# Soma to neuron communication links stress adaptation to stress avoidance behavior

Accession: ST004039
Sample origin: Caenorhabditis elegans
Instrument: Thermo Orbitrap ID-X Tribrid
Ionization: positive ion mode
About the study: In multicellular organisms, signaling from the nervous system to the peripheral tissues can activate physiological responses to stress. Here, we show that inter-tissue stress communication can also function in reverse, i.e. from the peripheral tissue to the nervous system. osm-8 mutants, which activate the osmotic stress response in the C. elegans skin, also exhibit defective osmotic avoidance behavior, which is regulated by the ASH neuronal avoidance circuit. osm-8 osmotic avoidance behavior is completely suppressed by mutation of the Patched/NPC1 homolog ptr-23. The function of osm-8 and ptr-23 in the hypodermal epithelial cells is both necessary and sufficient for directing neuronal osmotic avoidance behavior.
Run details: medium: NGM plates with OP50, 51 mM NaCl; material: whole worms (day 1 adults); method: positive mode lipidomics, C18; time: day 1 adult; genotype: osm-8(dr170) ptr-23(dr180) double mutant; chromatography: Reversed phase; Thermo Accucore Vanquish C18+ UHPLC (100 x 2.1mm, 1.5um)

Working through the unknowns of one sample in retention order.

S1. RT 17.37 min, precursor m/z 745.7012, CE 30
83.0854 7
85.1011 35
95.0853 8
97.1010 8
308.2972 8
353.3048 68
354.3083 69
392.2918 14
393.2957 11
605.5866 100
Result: Fragments with one fitting formula: 97.1010 C7H13+, 95.0853 C7H11+, 85.1011 C6H13+, 83.0854 C6H11+. Formula: undetermined. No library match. The spectrum may be mixed.

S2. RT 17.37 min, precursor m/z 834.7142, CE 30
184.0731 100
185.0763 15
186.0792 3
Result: Probably SM 42:0;O3, C47H97N2O7P, as [M+H]+. What was isolated is the M+1 isotope of that ion. (p = 0.83)

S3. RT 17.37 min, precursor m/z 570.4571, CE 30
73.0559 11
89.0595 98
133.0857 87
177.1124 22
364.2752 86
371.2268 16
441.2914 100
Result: C29H64NO9+; most likely C29H60O9 as [M+NH4]+. No structure assigned. Likely class: Organooxygen compounds. A better scan would help confirm this. (p = 0.86) The spectrum may be mixed.
Structure candidates for C29H60O9 [M+NH4]+, most likely first: CCCCCCCCCCCCCOCCOCCOCCOCCOCCOCCOCCOCCO (29%) | CC(C)CCCCCCCCCCOCCOCCOCCOCCOCCOCCOCCOCCO (4%) | CCCCCCCCCCCCOCC(C)OCCOCCOCCOCCOCCOCCOCCO (3%) | not listed (64%)
Peak assignments: 89.0595 = C4H9O2+ | 133.0857 = C6H13O3+ | 177.1124 = C8H17O4+ | 371.2268 = C16H35O9+

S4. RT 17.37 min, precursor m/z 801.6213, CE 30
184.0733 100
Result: Best ion formula, uncertain: C45H87NO8P+. The spectrum may be mixed.

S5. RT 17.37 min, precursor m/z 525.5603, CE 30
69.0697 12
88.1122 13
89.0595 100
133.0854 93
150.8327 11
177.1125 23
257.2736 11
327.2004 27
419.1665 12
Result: Fragments with one fitting formula: 133.0854 C6H13O3+, 89.0595 C4H9O2+, 88.1122 C5H14N+, 69.0697 C5H9+. Often a marker: 133.0854 (polyethylene glycol unit), 89.0595 (polyethylene glycol unit); isomers are possible. Formula: undetermined. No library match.

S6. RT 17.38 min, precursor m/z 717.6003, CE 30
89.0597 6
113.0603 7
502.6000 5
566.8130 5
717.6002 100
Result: Best ion formula, uncertain: C43H82NaO6+.
Peak assignments: 113.0603 = C6H9O2+ | 717.6002 = precursor

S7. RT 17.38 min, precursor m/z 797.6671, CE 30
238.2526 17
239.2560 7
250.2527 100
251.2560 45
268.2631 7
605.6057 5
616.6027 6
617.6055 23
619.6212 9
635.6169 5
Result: Probably HexCer 41:2;O2, C47H89NO8, as [M+H]+. What was isolated is the M+1 isotope of that ion. (p = 0.89)

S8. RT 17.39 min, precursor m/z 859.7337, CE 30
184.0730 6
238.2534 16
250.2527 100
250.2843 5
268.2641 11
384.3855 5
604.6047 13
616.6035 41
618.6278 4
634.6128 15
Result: Probably HexCer 43:1;O3, C49H95NO9, as [M+NH4]+. (p = 0.81).
Peak assignments: 238.2534 = C16H32N+ | 250.2527 = C17H32N+ | 634.6128 = C41H80NO3+

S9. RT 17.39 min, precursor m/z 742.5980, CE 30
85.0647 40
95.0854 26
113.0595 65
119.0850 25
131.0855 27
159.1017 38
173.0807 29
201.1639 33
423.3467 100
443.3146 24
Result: Best ion formula, uncertain: C46H80NO6+. (p = 0.53) The spectrum may be mixed.
Peak assignments: 85.0647 = C5H9O+ | 95.0854 = C7H11+ | 113.0595 = C6H9O2+ | 119.0850 = C9H11+ | 131.0855 = C10H11+ | 159.1017 = C8H15O3+ | 173.0807 = C8H13O4+ | 201.1639 = C15H21+ | 423.3467 = C26H47O4+ | 443.3146 = C28H43O4+

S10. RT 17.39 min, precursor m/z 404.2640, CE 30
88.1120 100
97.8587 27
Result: Best ion formula, uncertain: C20H38NO7+. This ion alone may not settle the call. (p = 0.74).
Peak assignments: 88.1120 = C5H14N+

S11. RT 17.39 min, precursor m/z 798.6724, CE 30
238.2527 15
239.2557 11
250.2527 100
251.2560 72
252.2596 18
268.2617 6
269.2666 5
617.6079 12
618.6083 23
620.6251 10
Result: Probably HexCer 41:2;O2, C47H89NO8, as [M+H]+. What was isolated is the M+2 isotope of that ion. (p = 0.78)

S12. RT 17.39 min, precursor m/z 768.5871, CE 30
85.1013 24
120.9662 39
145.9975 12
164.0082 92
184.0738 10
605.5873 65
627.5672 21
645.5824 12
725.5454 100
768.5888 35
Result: Best ion formula, uncertain: C42H84NNaO7P+. Likely class: Glycerophospholipids. (p = 0.88).
Peak assignments: 85.1013 = C6H13+ | 145.9975 = C2H6NNaO3P+ | 164.0082 = C2H8NNaO4P+ | 605.5873 = C40H77O3+ | 627.5672 = C40H76NaO3+ | 725.5454 = C40H79NaO7P+ (loss of C2H5N) | 768.5888 = precursor

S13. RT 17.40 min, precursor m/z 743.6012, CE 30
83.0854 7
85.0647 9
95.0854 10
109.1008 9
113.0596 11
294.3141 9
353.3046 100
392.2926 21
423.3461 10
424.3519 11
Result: Best ion formula, uncertain: C46H80NO6+. The spectrum may be mixed.

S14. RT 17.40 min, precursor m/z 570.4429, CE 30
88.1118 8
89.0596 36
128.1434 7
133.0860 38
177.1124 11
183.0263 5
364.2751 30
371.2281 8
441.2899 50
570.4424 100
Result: Fragments with one fitting formula: 133.0860 C6H13O3+, 128.1434 C8H18N+, 89.0596 C4H9O2+, 88.1118 C5H14N+. Often a marker: 133.0860 (polyethylene glycol unit), 89.0596 (polyethylene glycol unit); isomers are possible. Formula: undetermined. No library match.

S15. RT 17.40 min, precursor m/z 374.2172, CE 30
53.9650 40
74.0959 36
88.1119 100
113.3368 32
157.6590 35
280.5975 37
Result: Best ion formula, uncertain: C18H32NO7+. A better scan would help confirm this. Some main peaks are unassigned, so the spectrum may be mixed. The spectrum may be mixed.

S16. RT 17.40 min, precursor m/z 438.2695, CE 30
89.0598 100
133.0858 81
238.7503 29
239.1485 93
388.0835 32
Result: Best ion formula, uncertain: C20H40NO9+. This spectrum alone may not be enough to confirm it. (p = 0.78) The spectrum may be mixed.
Peak assignments: 89.0598 = C4H9O2+ | 133.0858 = C6H13O3+ | 239.1485 = C10H23O6+

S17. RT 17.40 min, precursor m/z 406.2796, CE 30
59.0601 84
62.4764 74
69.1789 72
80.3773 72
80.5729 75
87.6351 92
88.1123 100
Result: Best ion formula, uncertain: C20H40NO7+. A better scan would help confirm this. Some main peaks are unassigned, so the spectrum may be mixed. The spectrum may be mixed.

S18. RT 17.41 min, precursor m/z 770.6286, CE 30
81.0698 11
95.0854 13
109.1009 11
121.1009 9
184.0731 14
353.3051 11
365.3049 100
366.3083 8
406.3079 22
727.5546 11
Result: Fragments with one fitting formula: 121.1009 C9H13+, 109.1009 C8H13+, 95.0854 C7H11+, 81.0698 C6H9+. Formula: undetermined. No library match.

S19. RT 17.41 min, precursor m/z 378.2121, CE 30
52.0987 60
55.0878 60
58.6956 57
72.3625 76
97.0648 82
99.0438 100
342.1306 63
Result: Best ion formula, uncertain: C17H32NO8+. A better scan would help confirm this. Some main peaks are unassigned, so the spectrum may be mixed.

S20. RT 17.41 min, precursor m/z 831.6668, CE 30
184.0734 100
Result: [M+H]+ of PC 39:1, C47H92NO8P. What was isolated is the M+1 isotope of that ion. (p = 0.92) The spectrum may be mixed.

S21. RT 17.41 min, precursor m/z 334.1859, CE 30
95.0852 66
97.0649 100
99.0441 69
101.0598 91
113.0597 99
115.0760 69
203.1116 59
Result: Best ion formula, uncertain: C15H28NO7+. A better scan would help confirm this. (p = 0.81).
Peak assignments: 95.0852 = C7H11+ | 97.0649 = C6H9O+ | 99.0441 = C5H7O2+ | 101.0598 = C5H9O2+ | 113.0597 = C6H9O2+ | 115.0760 = C6H11O2+

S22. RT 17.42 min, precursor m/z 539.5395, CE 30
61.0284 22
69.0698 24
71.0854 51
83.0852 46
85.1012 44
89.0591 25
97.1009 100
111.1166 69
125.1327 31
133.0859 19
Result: C35H71O3+; most likely C35H70O3 as [M+H]+. No structure assigned. (p = 0.74).
Structure candidates for C35H70O3 [M+H]+, most likely first: CC(=O)OCCCCCCCCCCCCCCCCCCCCCCCCCCCCCCCCCO (in silico) (15%) | not listed (85%)
Peak assignments: 61.0284 = C2H5O2+ | 69.0698 = C5H9+ | 71.0854 = C5H11+ | 83.0852 = C6H11+ | 85.1012 = C6H13+ | 97.1009 = C7H13+ | 111.1166 = C8H15+ | 125.1327 = C9H17+

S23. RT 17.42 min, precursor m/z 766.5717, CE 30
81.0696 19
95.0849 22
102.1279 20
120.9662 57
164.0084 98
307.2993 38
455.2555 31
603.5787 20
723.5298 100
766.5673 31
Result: C42H82NNaO7P+; most likely C42H82NO7P as [M+Na]+. No structure assigned. Likely class: Glycerophospholipids. (p = 0.77).
Peak assignments: 81.0696 = C6H9+ | 95.0849 = C7H11+ | 102.1279 = C6H16N+ | 164.0084 = C2H8NNaO4P+ | 307.2993 = C21H39O+ | 723.5298 = C40H77NaO7P+ (loss of C2H5N) | 766.5673 = precursor

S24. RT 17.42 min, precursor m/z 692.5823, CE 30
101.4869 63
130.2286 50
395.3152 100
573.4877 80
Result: C42H78NO6+; most likely C42H74O6 as [M+NH4]+. No structure assigned. A better scan would help confirm this. (p = 0.92).
Peak assignments: 395.3152 = C24H43O4+ | 573.4877 = C37H65O4+

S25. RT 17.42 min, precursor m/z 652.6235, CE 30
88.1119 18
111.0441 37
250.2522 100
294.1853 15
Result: C41H82NO4+; most likely C41H81NO4 as [M+H]+. No structure assigned. (p = 0.71).
Peak assignments: 88.1119 = C5H14N+ | 111.0441 = C6H7O2+ | 250.2522 = C17H32N+

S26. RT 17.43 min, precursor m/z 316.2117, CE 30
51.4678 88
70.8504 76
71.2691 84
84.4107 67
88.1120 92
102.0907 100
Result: Best ion formula, uncertain: C16H30NO5+. A better scan would help confirm this. Some main peaks are unassigned, so the spectrum may be mixed.

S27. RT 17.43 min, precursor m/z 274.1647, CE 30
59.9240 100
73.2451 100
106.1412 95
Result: Ion formula C13H24NO5+; adduct and structure open. A better scan would help confirm this. The spectrum may be mixed.

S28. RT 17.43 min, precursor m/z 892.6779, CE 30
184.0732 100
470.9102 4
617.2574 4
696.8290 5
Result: Probably PC 44:5, C52H94NO8P, as [M+H]+. (p = 0.72).
Peak assignments: 184.0732 = C5H15NO4P+

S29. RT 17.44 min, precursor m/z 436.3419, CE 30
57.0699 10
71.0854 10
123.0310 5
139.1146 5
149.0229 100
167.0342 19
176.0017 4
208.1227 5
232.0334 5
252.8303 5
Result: C26H46NO4+; most likely C26H42O4 as [M+NH4]+. No structure assigned. Likely class: Benzene and substituted derivatives. (p = 0.91).
Structure candidates for C26H42O4 [M+NH4]+, most likely first: Dinonyl phthalate, CCCCCCCCCOC(=O)c1ccccc1C(=O)OCCCCCCCCC (11%) | Octyl decyl phthalate, CCCCCCCCCCOC(=O)c1ccccc1C(=O)OCCCCCCCC (5%) | 1-O-heptyl 2-O-undecyl benzene-1,2-dicarboxylate, CCCCCCCCCCCOC(=O)c1ccccc1C(=O)OCCCCCCC (4%) | bis(2-ethylheptyl) benzene-1,2-dicarboxylate, CCCCCC(CC)COC(=O)c1ccccc1C(=O)OCC(CC)CCCCC (3%) | not listed (77%)
Peak assignments: 57.0699 = C4H9+ | 71.0854 = C5H11+ | 149.0229 = C8H5O3+ | 167.0342 = C8H7O4+

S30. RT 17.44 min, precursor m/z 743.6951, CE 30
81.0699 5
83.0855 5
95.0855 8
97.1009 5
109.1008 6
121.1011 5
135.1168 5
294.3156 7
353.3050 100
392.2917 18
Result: Fragments with one fitting formula: 121.1011 C9H13+, 109.1008 C8H13+, 95.0855 C7H11+, 83.0855 C6H11+. Formula: undetermined. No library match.

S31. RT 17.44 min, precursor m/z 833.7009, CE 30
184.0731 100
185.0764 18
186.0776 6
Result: A weak lead: SM 42:1;O3, C47H95N2O7P, [M+H]+. What was isolated is the M+2 isotope of that ion. (p = 0.66)

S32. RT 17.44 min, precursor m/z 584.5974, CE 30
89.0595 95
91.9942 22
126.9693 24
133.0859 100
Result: Best ion formula, uncertain: C37H78NO3+. (p = 0.85)

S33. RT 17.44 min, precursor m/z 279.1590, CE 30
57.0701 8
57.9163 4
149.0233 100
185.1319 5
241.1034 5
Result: C16H23O4+; most likely C16H22O4 as [M+H]+. No structure assigned. Likely class: Benzene and substituted derivatives. (p = 0.81).
Structure candidates for C16H22O4 [M+H]+, most likely first: Dibutyl phthalate, CCCCOC(=O)c1ccccc1C(=O)OCCCC (32%) | Diisobutyl phthalate, CC(C)COC(=O)c1ccccc1C(=O)OCC(C)C (18%) | Octyl hydrogen phthalate, CCCCCCCCOC(=O)c1ccccc1C(=O)O (4%) | not listed (46%)
Peak assignments: 57.0701 = C4H9+ | 149.0233 = C8H5O3+ | 185.1319 = C14H17+ (loss of C2H6O4)

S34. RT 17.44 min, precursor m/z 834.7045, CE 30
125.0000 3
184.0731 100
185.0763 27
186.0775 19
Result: Best ion formula, uncertain: C46H97N3O7P+. This ion alone may not settle the call. (p = 0.51).
Peak assignments: 184.0731 = C5H15NO4P+
